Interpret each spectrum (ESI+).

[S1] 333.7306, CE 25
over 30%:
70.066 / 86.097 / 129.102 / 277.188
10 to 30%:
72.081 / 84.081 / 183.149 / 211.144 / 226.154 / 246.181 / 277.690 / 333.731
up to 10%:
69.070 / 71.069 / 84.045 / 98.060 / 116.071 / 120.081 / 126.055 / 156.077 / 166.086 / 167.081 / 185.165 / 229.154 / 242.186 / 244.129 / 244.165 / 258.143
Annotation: Small ions: 129.102 C6H13N2O+, 120.081 C8H10N+, 116.071 C5H10NO2+, 86.097 C5H12N+, 84.081 C5H10N+. Often a marker: 86.097 (leucine or isoleucine immonium); isomers are possible.

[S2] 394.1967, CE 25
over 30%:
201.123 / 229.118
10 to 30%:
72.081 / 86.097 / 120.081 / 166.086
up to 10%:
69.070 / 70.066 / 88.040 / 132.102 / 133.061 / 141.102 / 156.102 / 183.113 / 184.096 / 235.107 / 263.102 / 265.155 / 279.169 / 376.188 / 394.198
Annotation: Tentatively Asp-Ile-Phe, CCC(C)C(NC(=O)C(N)CC(=O)O)C(=O)NC(Cc1ccccc1)C(=O)O or a related isomer (C19H27N3O6, [M+H]+). Confidence 0.52.
Possible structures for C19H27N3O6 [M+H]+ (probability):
- Asp-Ile-Phe, CCC(C)C(NC(=O)C(N)CC(=O)O)C(=O)NC(Cc1ccccc1)C(=O)O, p=52%
- Asp-Leu-Phe, CC(C)CC(NC(=O)C(N)CC(=O)O)C(=O)NC(Cc1ccccc1)C(=O)O, p=7%
- not listed, p=41%
Peaks:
- 394.198: precursor
- 229.118: C10H17N2O4+
- 201.123: C9H17N2O3+
- 166.086: C9H12NO2+
- 156.102: C8H14NO2+
- 141.102: C7H13N2O+
- 120.081: C8H10N+
- 88.040: C3H6NO2+
- 86.097: C5H12N+
- 72.081: C4H10N+

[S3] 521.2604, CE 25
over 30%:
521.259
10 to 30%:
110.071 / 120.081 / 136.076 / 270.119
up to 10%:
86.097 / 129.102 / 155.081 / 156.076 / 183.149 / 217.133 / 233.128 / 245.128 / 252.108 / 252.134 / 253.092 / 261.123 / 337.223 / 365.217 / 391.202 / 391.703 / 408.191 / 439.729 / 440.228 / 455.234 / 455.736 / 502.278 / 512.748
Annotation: Small ions: 155.081 C7H11N2O2+, 136.076 C8H10NO+, 129.102 C6H13N2O+, 120.081 C8H10N+, 110.071 C5H8N3+, 86.097 C5H12N+. Often a marker: 136.076 (tyrosine immonium), 120.081 (phenylalanine immonium), 110.071 (histidine immonium); isomers are possible.

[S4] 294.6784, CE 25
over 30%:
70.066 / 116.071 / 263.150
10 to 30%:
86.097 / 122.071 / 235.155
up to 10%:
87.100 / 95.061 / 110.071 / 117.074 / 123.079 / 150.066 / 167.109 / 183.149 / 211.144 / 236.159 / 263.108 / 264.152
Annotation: Small ions: 86.097 C5H12N+. Often a marker: 86.097 (leucine or isoleucine immonium); isomers are possible.

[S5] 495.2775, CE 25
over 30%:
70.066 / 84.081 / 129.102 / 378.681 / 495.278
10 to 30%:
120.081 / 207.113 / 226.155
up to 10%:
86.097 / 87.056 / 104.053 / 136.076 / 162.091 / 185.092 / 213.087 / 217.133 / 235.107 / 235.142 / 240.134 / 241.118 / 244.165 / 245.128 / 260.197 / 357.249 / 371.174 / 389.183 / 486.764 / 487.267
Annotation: Small ions: 136.076 C8H10NO+, 129.102 C6H13N2O+, 120.081 C8H10N+, 87.056 C3H7N2O+, 86.097 C5H12N+, 84.081 C5H10N+. Often a marker: 120.081 (phenylalanine immonium), 84.081 (lysine or pipecolate immonium); isomers are possible.

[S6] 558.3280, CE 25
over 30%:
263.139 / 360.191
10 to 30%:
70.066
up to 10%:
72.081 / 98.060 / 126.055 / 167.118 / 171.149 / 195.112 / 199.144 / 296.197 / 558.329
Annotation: [M+H]+ of C29H43N5O6; probably CC(C)C(N)C(=O)NC(C(=O)N1CCCC1C(=O)N1CCCC1C(=O)NC(Cc1ccccc1)C(=O)O)C(C)C or a near isomer. Confidence 0.78.
Possible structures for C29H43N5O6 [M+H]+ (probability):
- CC(C)C(N)C(=O)NC(C(=O)N1CCCC1C(=O)N1CCCC1C(=O)NC(Cc1ccccc1)C(=O)O)C(C)C, p=78%
- not listed, p=22%
Peaks:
- 558.329: precursor
- 360.191: C19H26N3O4+
- 263.139: C14H19N2O3+
- 70.066: C4H8N+

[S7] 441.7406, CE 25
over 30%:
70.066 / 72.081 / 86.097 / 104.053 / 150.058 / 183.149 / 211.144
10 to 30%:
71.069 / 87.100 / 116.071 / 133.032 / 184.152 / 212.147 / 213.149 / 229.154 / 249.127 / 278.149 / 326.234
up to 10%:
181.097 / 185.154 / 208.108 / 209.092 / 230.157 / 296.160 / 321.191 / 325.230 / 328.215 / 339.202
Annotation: Small ions: 116.071 C5H10NO2+, 86.097 C5H12N+. Often a marker: 86.097 (leucine or isoleucine immonium); isomers are possible.

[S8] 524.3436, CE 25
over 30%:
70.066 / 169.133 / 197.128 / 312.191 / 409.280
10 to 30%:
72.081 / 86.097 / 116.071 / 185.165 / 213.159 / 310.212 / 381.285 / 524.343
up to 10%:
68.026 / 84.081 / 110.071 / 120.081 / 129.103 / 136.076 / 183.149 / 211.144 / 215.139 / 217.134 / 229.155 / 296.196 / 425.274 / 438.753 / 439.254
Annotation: Tentatively CC(C)CC(NC(=O)C(N)C(C)C)C(=O)N1CCCC1C(=O)NC(C(=O)N1CCCC1C(=O)O)C(C)C or a related isomer (C26H45N5O6, [M+H]+). Confidence 0.61.
Possible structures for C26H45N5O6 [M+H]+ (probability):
- CC(C)CC(NC(=O)C(N)C(C)C)C(=O)N1CCCC1C(=O)NC(C(=O)N1CCCC1C(=O)O)C(C)C, p=61%
- CCC(C)C(NC(=O)C(N)C(C)C)C(=O)N1CCCC1C(=O)NC(C(=O)N1CCCC1C(=O)O)C(C)C (in silico), p=3%
- not listed, p=36%
Peaks:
- 524.343: precursor
- 409.280: C21H37N4O4+
- 381.285: C20H37N4O3+
- 312.191: C15H26N3O4+
- 310.212: C16H28N3O3+
- 215.139: C10H19N2O3+
- 213.159: C11H21N2O2+
- 211.144: C11H19N2O2+
- 197.128: C10H17N2O2+
- 185.165: C10H21N2O+
- 169.133: C9H17N2O+
- 116.071: C5H10NO2+
- 86.097: C5H12N+
- 72.081: C4H10N+
- 70.066: C4H8N+

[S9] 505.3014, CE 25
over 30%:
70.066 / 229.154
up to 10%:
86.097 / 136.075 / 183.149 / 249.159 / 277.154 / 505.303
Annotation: Tentatively CCC(C)C(NC(=O)C1CCCN1C(=O)C(NC(=O)C(N)Cc1ccc(O)cc1)C(C)CC)C(=O)O or a related isomer (C26H40N4O6, [M+H]+). Confidence 0.53.
Peaks:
- 505.303: precursor
- 249.159: C14H21N2O2+
- 229.154: C11H21N2O3+
- 136.075: C8H10NO+
- 86.097: C5H12N+
- 70.066: C4H8N+

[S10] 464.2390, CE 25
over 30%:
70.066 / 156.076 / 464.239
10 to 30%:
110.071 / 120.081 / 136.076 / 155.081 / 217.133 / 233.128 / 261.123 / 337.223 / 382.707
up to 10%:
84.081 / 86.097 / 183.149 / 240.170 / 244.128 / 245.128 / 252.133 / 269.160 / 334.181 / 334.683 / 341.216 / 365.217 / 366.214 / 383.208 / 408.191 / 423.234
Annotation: Small ions: 156.076 C6H10N3O2+, 155.081 C7H11N2O2+, 136.076 C8H10NO+, 120.081 C8H10N+, 110.071 C5H8N3+, 86.097 C5H12N+. Often a marker: 136.076 (tyrosine immonium), 120.081 (phenylalanine immonium), 110.071 (histidine immonium); isomers are possible.

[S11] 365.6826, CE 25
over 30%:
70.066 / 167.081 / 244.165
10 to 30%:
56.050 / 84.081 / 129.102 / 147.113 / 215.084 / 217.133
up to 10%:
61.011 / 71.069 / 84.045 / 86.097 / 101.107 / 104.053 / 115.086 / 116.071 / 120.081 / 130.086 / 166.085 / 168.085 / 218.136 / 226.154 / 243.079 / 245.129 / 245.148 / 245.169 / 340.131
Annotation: Small ions: 147.113 C6H15N2O2+, 130.086 C6H12NO2+, 129.102 C6H13N2O+, 120.081 C8H10N+, 86.097 C5H12N+, 84.081 C5H10N+. Often a marker: 84.081 (lysine or pipecolate immonium); isomers are possible.

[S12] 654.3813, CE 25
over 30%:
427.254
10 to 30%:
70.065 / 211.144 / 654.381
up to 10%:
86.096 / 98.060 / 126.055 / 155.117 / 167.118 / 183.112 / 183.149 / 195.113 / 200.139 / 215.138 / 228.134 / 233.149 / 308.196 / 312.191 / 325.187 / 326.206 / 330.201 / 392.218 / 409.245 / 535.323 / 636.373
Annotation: Tentatively CCC(C)C(NC(=O)C(N)CC(N)=O)C(=O)N1CCCC1C(=O)N1CCCC1C(=O)NC(CC(C)C)C(=O)NC(C(=O)O)C(C)O or a related isomer (C30H51N7O9, [M+H]+). Confidence 0.51.
Possible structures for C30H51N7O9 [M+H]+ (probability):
- CCC(C)C(NC(=O)C(N)CC(N)=O)C(=O)N1CCCC1C(=O)N1CCCC1C(=O)NC(CC(C)C)C(=O)NC(C(=O)O)C(C)O, p=51%
- CC(C)CC(NC(=O)C1CCCN1C(=O)C1CCCN1C(=O)C(CC(C)C)NC(=O)C(N)CC(N)=O)C(=O)NC(C(=O)O)C(C)O, p=6%
- CCC(C)C(NC(=O)C1CCCN1C(=O)C1CCCN1C(=O)C(NC(=O)C(N)CC(N)=O)C(C)CC)C(=O)NC(C(=O)O)C(C)O (in silico), p=3%
- not listed, p=40%
Peaks:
- 654.381: precursor
- 427.254: C20H35N4O6+
- 330.201: C15H28N3O5+
- 308.196: C16H26N3O3+
- 211.144: C11H19N2O2+
- 200.139: C9H18N3O2+
- 183.149: C10H19N2O+
- 126.055: C6H8NO2+
- 86.096: C5H12N+
- 70.065: C4H8N+

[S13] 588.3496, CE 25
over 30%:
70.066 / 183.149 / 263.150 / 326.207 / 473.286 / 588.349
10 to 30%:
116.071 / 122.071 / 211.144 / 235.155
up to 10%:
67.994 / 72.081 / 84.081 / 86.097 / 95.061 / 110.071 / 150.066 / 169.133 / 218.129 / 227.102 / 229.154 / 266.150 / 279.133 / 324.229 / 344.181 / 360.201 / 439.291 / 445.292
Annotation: Ion C29H46N7O6+, likely [M+H]+ of C29H45N7O6; structure open. Confidence 0.70.
Peaks:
- 588.349: precursor
- 473.286: C24H37N6O4+
- 445.292: C23H37N6O3+
- 344.181: C15H26N3O6+
- 326.207: C16H28N3O4+
- 279.133: C14H19N2O4+
- 229.154: C11H21N2O3+
- 211.144: C11H19N2O2+
- 183.149: C10H19N2O+
- 150.066: C7H8N3O+
- 122.071: C6H8N3+
- 116.071: C5H10NO2+
- 95.061: C5H7N2+
- 86.097: C5H12N+
- 70.066: C4H8N+

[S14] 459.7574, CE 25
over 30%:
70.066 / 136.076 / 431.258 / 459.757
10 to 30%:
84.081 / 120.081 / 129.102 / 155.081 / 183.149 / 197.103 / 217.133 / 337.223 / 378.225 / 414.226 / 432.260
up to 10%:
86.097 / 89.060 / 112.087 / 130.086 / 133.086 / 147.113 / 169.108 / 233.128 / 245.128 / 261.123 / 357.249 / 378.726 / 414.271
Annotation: Small ions: 169.108 C7H13N4O+, 155.081 C7H11N2O2+, 147.113 C6H15N2O2+, 136.076 C8H10NO+, 133.086 C6H13O3+, 130.086 C6H12NO2+, 129.102 C6H13N2O+, 120.081 C8H10N+, 112.087 C5H10N3+, 89.060 C4H9O2+, 86.097 C5H12N+, 84.081 C5H10N+. Often a marker: 136.076 (tyrosine immonium), 120.081 (phenylalanine immonium); isomers are possible.

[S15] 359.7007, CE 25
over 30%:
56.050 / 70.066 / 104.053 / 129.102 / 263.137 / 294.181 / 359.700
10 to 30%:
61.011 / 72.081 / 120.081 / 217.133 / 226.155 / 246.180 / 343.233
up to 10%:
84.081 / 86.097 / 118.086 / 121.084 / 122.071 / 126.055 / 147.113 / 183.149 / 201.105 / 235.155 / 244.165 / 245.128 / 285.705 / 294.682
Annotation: Small ions: 129.102 C6H13N2O+, 126.055 C6H8NO2+, 122.071 C6H8N3+, 120.081 C8H10N+, 118.086 C5H12NO2+, 86.097 C5H12N+, 84.081 C5H10N+. Often a marker: 120.081 (phenylalanine immonium); isomers are possible.
